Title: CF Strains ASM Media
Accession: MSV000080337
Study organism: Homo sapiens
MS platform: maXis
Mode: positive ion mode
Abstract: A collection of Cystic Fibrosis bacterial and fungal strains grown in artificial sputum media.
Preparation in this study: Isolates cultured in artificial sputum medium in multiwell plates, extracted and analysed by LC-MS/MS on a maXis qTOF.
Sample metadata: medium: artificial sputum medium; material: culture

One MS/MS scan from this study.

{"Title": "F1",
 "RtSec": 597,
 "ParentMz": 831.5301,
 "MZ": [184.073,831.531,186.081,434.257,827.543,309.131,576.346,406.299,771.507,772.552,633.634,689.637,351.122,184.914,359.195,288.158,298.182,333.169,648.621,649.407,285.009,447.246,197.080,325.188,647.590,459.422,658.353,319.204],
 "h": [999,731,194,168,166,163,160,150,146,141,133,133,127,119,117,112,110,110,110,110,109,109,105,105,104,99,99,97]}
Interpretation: Precursor loses C2H4O2 to 771.507. Formula: undetermined. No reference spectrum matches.
